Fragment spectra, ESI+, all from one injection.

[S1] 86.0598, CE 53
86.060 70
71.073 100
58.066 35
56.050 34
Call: Ion C4H8NO+, likely [M+H]+ of C4H7NO; structure open. The spectrum may be mixed. Observed at 1824 s.

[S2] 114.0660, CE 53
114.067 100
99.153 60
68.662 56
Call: Best ion formula, uncertain: C4H8N3O+. A better scan would help confirm this. The spectrum may be mixed. Observed at 1824 s.

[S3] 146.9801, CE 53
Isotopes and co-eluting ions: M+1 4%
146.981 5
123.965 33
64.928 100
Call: Likely inorganic or metal-containing ion. A better scan would help confirm this. Observed at 1827 s.

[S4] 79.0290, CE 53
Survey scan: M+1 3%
63.491 11
52.019 100 C3H2N+ loss of HCN
51.954 14
50.123 11
Call: Composition C4H3N2+; not identified further. A better scan would help confirm this. Observed at 1827 s.
Structure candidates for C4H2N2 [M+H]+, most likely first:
fumaronitrile, N#CC=CC#N 10%
none of these 90%

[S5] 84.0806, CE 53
84.081 63 C5H10N+ precursor
64.988 39
56.050 100 C3H6N+ loss of C2H4
Call: Composition C5H10N+; not identified further. A better scan would help confirm this. The spectrum may be mixed. Observed at 1827 s.
Structure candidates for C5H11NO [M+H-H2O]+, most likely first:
N-Butylformamide, CCCCNC=O 16%
Diethylformamide, CCN(C=O)CC 3%
none of these 81%

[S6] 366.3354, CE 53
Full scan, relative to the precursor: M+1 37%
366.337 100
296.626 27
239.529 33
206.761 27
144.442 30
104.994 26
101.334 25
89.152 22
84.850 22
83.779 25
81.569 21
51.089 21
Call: Best ion formula, uncertain: C23H44NO2+. A better scan would help confirm this. Much of the strong signal is not assigned to this ion. Observed at 1828 s.

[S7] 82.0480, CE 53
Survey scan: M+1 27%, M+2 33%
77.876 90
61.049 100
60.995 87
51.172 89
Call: Composition C4H5N2+; not identified further. What was isolated is the M+1 isotope of that ion. Observed at 1831 s.

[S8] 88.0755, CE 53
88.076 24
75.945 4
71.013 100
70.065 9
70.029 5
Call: Best ion formula, uncertain: C4H10NO+. Much of the strong signal is not assigned to this ion. The spectrum may be mixed. Observed at 1831 s.

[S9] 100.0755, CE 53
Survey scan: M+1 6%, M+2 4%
92.389 10
76.832 10
60.045 100 C2H6NO+ loss of C3H4
58.029 16 C2H4NO+ loss of C3H6
57.229 8
Call: Composition C5H10NO+; not identified further. Observed at 1831 s.

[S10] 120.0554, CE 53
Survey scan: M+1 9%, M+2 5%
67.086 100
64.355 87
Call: Best ion formula, uncertain: C6H6N3+. A better scan would help confirm this. Much of the strong signal is not assigned to this ion. Observed at 1831 s.

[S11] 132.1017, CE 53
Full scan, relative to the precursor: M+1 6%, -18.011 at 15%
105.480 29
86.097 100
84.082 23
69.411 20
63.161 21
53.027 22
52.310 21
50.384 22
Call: Ion C6H14NO2+, likely [M+H]+ of C6H13NO2; structure open. Observed at 1834 s.

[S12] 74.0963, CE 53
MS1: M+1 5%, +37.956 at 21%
74.097 100 C4H12N+ precursor
59.073 9
58.066 13 C3H8N+ loss of CH4
55.756 5
Call: Composition C4H12N+; not identified further. Class: Organonitrogen compounds. Observed at 1835 s.
Structure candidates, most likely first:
Tetramethylammonium, C[N+](C)(C)C as [M]+ 30%
N,N-Dimethylethylamine, CCN(C)C as [M+H]+ 9%
none of these 61%

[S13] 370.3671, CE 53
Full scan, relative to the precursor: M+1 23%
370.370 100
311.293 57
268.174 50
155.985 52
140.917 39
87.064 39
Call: Best ion formula, uncertain: C23H48NO2+. A better scan would help confirm this. Much of the strong signal is not assigned to this ion. Observed at 1835 s.

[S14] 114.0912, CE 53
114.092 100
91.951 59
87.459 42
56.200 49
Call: Best ion formula, uncertain: C6H12NO+. A better scan would help confirm this. The spectrum may be mixed. Observed at 1835 s.

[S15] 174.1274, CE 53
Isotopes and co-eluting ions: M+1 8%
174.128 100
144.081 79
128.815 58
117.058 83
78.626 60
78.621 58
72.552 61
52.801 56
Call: Ion C12H16N+, likely [M+H]+ of C12H15N; structure open. Much of the strong signal is not assigned to this ion. Observed at 1835 s.

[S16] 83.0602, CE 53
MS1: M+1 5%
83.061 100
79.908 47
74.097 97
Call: Composition C4H7N2+; not identified further. A better scan would help confirm this. Observed at 1838 s.

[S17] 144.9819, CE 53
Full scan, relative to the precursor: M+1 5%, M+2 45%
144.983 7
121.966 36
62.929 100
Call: Likely inorganic or metal-containing ion. Observed at 1838 s.

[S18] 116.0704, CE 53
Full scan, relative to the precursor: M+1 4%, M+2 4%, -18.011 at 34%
116.071 22 C5H10NO2+ precursor
91.952 10
88.040 29 C3H6NO2+ loss of C2H4
71.013 40 C3H3O2+ loss of C2H7N
70.065 100 C4H8N+ loss of CH2O2
Call: [M+H]+ of C5H9NO2; best candidate, uncertain: Proline, O=C(O)C1CCCN1. Class: Carboxylic acids and derivatives. Observed at 1838 s.
Structure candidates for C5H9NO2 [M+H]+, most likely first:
Proline, O=C(O)C1CCCN1 59%
none of these 41%

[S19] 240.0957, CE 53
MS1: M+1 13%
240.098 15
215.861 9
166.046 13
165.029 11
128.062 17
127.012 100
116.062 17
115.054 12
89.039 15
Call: Composition C13H17ClNO+; not identified further. What was isolated is the M+2 isotope of that ion. Observed at 1838 s.

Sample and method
Organism or sample type: Rattus norvegicus
Acquired on: Thermo Q Exactive Orbitrap
Treatment: vehicle (saline)
Health: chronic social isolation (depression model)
Material: serum
Time: 3 weeks treatment
This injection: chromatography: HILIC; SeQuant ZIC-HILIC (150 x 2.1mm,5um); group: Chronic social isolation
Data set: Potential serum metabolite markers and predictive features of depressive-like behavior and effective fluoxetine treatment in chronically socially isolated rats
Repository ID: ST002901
